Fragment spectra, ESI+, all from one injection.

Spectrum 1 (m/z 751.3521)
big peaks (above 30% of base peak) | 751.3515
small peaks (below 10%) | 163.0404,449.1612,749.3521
Tentative composition C36H56NaO15+. This scan alone may not settle the call. Eluted at 4.6 min.

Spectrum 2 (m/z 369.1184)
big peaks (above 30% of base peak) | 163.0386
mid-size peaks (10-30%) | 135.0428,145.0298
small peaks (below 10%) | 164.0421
Ion C17H21O9+, likely [M+H]+ of C17H20O9; structure open. Class: Cinnamic acids and derivatives. Estimated probability 0.99. Eluted at 3.0 min.
Peak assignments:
163.0386 C9H7O3+
135.0428 C8H7O2+
Possible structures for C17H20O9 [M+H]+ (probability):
30% Methyl chlorogenate, COC(=O)C1(O)CC(O)C(O)C(OC(=O)C=Cc2ccc(O)c(O)c2)C1
11% Methyl-4-O-caffeoylquinate, COC(=O)C1(O)CC(O)C(OC(=O)C=Cc2ccc(O)c(O)c2)C(O)C1
7% 3-O-caffeoyl-1-methylquinic acid, COC1(C(=O)O)CC(O)C(O)C(OC(=O)C=Cc2ccc(O)c(O)c2)C1
3% COC1(C(=O)O)CC(O)C(OC(=O)C=Cc2ccc(O)c(O)c2)C(O)C1
3% COC1(C(=O)O)CCC(OC(=O)C=Cc2ccc(O)c(O)c2)C(O)C1O
46% something else

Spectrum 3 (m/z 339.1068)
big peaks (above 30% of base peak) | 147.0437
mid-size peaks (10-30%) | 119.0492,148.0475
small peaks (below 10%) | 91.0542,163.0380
Tentatively 4-P-Coumaroylquinic acid, O=C(C=Cc1ccc(O)cc1)OC1C(O)CC(O)(C(=O)O)CC1O or a related isomer (C16H18O8, [M+H]+). Estimated probability 0.58. Eluted at 3.1 min.
Peak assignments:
147.0437 C9H7O2+
119.0492 C8H7O+
91.0542 C7H7+
Possible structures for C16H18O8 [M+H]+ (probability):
30% O=C(C=Cc1ccc(O)cc1)OC1CC(O)(C(=O)O)CC(O)C1O
12% 4-P-Coumaroylquinic acid, O=C(C=Cc1ccc(O)cc1)OC1C(O)CC(O)(C(=O)O)CC1O
58% something else

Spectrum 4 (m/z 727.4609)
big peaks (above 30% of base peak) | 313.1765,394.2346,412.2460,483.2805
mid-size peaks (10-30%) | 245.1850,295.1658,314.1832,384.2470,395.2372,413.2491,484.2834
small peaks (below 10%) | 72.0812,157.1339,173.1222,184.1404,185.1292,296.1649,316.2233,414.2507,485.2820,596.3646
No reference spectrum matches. No formula scored well. Small ions: 157.1339 C8H17N2O+, 72.0812 C4H10N+. Eluted at 6.0 min.

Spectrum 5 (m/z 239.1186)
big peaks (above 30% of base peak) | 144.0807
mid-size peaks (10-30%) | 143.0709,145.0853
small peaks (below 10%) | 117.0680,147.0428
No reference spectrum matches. Formula candidates: C15H15N2O+, score 0.38. Small ions: 144.0807 C10H10N+. Eluted at 3.1 min.

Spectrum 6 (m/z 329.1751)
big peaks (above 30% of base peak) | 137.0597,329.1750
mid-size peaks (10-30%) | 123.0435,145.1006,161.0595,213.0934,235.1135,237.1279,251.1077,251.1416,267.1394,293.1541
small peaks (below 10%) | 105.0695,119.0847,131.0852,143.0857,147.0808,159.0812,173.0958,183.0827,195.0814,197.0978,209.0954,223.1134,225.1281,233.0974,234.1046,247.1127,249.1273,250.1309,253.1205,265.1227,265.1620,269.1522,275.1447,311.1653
Ion C20H25O4+, likely [M+H]+ of C20H24O4; structure open. Estimated probability 0.84. Eluted at 4.8 min.
Peak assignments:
329.1750 precursor
311.1653 C20H23O3+ (H2O lost)
293.1541 C20H21O2+ (2 H2O lost)
269.1522 C18H21O2+ (C2H4O2 lost)
265.1227 C18H17O2+ (C2H8O2 lost)
253.1205 C17H17O2+ (C3H8O2 lost)
251.1416 C18H19O+ (C2H6O3 lost)
251.1077 C17H15O2+ (C3H10O2 lost)
249.1273 C18H17O+ (C2H8O3 lost)
247.1127 C18H15O+ (C2H10O3 lost)
237.1279 C17H17O+ (C3H8O3 lost)
234.1046 C17H14O+•
225.1281 C16H17O+
209.0954 C15H13O+
173.0958 C12H13O+
161.0595 C10H9O2+
159.0812 C11H11O+
147.0808 C10H11O+
145.1006 C11H13+
143.0857 C11H11+
137.0597 C8H9O2+
131.0852 C10H11+
123.0435 C7H7O2+
119.0847 C9H11+
105.0695 C8H9+

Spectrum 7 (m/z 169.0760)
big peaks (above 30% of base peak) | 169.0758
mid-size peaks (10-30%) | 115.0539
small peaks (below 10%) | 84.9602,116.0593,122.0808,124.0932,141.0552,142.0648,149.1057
Ion C11H9N2+, likely [M+H]+ of C11H8N2; structure open. This scan alone may not settle the call. Estimated probability 0.93. Eluted at 3.0 min.
Peak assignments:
169.0758 precursor
142.0648 C10H8N+ (HCN lost)
115.0539 C9H7+ (C2H2N2 lost)
Possible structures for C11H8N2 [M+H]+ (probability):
6% Norharman, c1ccc2c(c1)[nH]c1cnccc12
4% Carboline, c1ccc2c(c1)[nH]c1ncccc12
90% something else

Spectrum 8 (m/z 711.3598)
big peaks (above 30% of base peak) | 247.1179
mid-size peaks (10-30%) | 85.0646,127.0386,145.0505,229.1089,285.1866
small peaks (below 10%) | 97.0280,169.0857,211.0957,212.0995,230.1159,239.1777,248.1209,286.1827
Tentative composition C36H55O14+. Estimated probability 0.56. Eluted at 4.6 min.
Peak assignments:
247.1179 C11H19O6+
239.1777 C18H23+
211.0957 C11H15O4+
169.0857 C9H13O3+
127.0386 C6H7O3+
85.0646 C5H9O+

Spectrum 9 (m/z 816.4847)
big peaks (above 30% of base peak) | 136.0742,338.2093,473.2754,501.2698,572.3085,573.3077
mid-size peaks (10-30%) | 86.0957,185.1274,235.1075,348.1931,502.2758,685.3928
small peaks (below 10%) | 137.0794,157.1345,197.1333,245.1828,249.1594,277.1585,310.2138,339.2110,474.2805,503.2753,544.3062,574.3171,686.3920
Ion C41H66N7O10+, likely [M+H]+ of C41H65N7O10; structure open. Estimated probability 0.75. Eluted at 5.4 min.
Peak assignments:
574.3171 C24H44N7O9+
572.3085 C29H42N5O7+
277.1585 C20H21O+
249.1594 C14H21N2O2+
235.1075 C12H15N2O3+
197.1333 C15H17+
185.1274 C9H17N2O2+
86.0957 C5H12N+

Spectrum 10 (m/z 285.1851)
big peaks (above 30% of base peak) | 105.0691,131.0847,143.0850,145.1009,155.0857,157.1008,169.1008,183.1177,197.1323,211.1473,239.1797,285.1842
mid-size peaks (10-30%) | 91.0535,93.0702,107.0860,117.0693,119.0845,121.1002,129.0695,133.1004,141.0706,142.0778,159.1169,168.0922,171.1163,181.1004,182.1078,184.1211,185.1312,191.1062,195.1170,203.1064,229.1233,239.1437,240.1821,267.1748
The ion is C19H25O2+. Estimated probability 0.99. Eluted at 3.7 min.
Peak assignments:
285.1842 precursor
267.1748 C19H23O+ (H2O lost)
239.1797 C18H23+ (CH2O2 lost)
239.1437 C17H19O+ (C2H6O lost)
229.1233 C15H17O2+ (C4H8 lost)
211.1473 C16H19+ (C3H6O2 lost)
203.1064 C13H15O2+ (C6H10 lost)
197.1323 C15H17+ (C4H8O2 lost)
195.1170 C15H15+ (C4H10O2 lost)
191.1062 C12H15O2+ (C7H10 lost)
185.1312 C14H17+
182.1078 C14H14+•
181.1004 C14H13+
171.1163 C13H15+
169.1008 C13H13+
168.0922 C13H12+•
159.1169 C12H15+
157.1008 C12H13+
155.0857 C12H11+
145.1009 C11H13+
143.0850 C11H11+
142.0778 C11H10+•
141.0706 C11H9+
133.1004 C10H13+
131.0847 C10H11+
129.0695 C10H9+
121.1002 C9H13+
119.0845 C9H11+
117.0693 C9H9+
107.0860 C8H11+
105.0691 C8H9+
93.0702 C7H9+
91.0535 C7H7+

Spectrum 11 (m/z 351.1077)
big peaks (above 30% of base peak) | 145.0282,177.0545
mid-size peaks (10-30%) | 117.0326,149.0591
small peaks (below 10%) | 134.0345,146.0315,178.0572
The ion is C17H19O8+. Class: Cinnamic acids and derivatives. Estimated probability 1.00. Eluted at 3.9 min.
Peak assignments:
177.0545 C10H9O3+
149.0591 C9H9O2+
145.0282 C9H5O2+
117.0326 C8H5O+
Possible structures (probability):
30% 3-O-Feruloylquinic acid, COc1cc(C=CC(=O)OC2CC(O)(C(=O)O)CC(O)C2O)ccc1O as [M+H-H2O]+
10% 3-Feruloyl-1,5-quinolactone, COc1cc(C=CC(=O)OC2CC3(O)CC(OC3=O)C2O)ccc1O as [M+H]+
8% 4-Feruloyl-1,5-quinolactone, COc1cc(C=CC(=O)OC2C(O)CC3(O)CC2OC3=O)ccc1O as [M+H]+
7% 4-Feruloylquinic acid, COc1cc(C=CC(=O)OC2C(O)CC(O)(C(=O)O)CC2O)ccc1O as [M+H-H2O]+
4% COc1cc(C=CC(=O)OC2CC(C(=O)O)=CC(O)C2O)ccc1O as [M+H]+
41% something else

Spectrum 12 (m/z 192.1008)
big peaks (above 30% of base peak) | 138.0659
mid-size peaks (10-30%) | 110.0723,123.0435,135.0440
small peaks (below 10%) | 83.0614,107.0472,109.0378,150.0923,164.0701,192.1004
Tentative composition C11H14NO2+. This scan alone may not settle the call. Estimated probability 0.72. Eluted at 2.6 min.
Peak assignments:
192.1004 precursor
138.0659 C8H10O2+•
135.0440 C8H7O2+ (C3H7N lost)
123.0435 C7H7O2+ (C4H7N lost)

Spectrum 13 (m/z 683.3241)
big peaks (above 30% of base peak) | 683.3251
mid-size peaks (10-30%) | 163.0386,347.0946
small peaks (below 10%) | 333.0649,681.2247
Tentative composition C32H52NaO14+. Estimated probability 0.87. Eluted at 4.3 min.
Peak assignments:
683.3251 precursor
163.0386 C9H7O3+
Possible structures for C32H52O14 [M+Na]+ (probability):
11% CC1(C(=O)OC2OC(COC3OC(CO)C(O)C(O)C3O)C(O)C(O)C2O)CCCC2(C)C3CCC4CC3(CCC12)CC4(O)CO
89% something else

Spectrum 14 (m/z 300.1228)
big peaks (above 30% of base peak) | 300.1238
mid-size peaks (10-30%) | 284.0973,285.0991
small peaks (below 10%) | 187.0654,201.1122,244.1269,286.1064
The ion is C17H18NO4+. This scan alone may not settle the call. Eluted at 3.0 min.

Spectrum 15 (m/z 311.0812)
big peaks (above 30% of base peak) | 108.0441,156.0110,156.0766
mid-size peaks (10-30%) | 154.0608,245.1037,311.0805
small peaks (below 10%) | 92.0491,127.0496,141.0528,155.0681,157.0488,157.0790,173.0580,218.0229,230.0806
[M+H]+ of C12H14N4O4S, probably Sulfadimethoxine, COc1cc(NS(=O)(=O)c2ccc(N)cc2)nc(OC)n1. Class: Benzene and substituted derivatives. Estimated probability 0.79. Eluted at 4.3 min.
Peak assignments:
311.0805 precursor
245.1037 C12H13N4O2+ (H2O2S lost)
218.0229 C6H8N3O4S+ (C6H7N lost)
156.0766 C6H10N3O2+
156.0110 C6H6NO2S+
154.0608 C6H8N3O2+
127.0496 C5H7N2O2+
108.0441 C6H6NO+
92.0491 C6H6N+
Possible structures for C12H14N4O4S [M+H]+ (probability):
79% Sulfadimethoxine, COc1cc(NS(=O)(=O)c2ccc(N)cc2)nc(OC)n1
9% sulphamoprine, COc1cc(OC)nc(NS(=O)(=O)c2ccc(N)cc2)n1
5% Sulfadoxine, COc1ncnc(NS(=O)(=O)c2ccc(N)cc2)c1OC
7% something else

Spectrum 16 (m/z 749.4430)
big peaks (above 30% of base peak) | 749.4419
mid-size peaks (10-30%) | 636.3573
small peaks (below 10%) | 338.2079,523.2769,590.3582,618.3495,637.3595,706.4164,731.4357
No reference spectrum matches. Formula candidates: C36H65N2O14+, score 0.11. Eluted at 6.0 min.

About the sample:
Source given for the study: food metagenome
Acquired on: maXis
Sample: method: C18 reversed-phase UHPLC, maXis Impact, positive mode; extract: ethanol
Project: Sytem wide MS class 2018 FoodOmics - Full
